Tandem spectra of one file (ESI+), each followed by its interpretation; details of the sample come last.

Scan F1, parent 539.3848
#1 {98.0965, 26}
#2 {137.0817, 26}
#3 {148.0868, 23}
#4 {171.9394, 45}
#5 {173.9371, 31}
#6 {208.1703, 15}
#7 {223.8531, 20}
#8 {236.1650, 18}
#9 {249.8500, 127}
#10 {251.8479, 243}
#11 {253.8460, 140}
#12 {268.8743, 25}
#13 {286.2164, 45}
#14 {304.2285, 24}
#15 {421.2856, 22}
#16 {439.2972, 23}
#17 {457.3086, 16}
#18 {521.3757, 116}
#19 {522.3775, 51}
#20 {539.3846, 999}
Tentative composition C33H51N2O4+. A better scan would help confirm this. Retention time: 7.8 min.

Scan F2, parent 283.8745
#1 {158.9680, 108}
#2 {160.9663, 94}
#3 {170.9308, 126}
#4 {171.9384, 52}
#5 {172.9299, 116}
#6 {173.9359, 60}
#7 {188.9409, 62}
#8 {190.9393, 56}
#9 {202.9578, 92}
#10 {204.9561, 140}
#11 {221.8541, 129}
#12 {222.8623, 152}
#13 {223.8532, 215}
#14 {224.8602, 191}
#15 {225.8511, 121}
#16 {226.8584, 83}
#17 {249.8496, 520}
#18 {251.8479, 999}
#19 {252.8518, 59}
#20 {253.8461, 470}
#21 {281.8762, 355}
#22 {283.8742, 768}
Likely inorganic or metal-containing ion. Retention time: 7.6 min.

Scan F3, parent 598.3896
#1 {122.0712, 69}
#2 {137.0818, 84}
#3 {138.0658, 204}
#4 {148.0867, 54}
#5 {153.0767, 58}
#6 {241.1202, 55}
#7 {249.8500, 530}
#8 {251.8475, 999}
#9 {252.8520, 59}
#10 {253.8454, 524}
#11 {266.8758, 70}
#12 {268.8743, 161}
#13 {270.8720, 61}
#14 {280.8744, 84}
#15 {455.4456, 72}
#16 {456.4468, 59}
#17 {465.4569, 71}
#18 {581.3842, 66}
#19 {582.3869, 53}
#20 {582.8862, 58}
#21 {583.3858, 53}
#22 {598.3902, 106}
Low-mass fragments fit 138.0658 C6H8N3O+, 137.0818 C6H9N4+. Formula: undetermined. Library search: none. Retention time: 7.8 min.

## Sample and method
Organism: Agelas (sponge)
Sample: method: C18 reversed phase, positive ESI, Bruker ImpactII Qq-TOF; extract: dichloromethane-methanol (1:1); setting: Solomon Islands; material: frozen sponge tissue
Dataset: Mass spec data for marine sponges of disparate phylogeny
Keywords: Marine sponge, Natural products
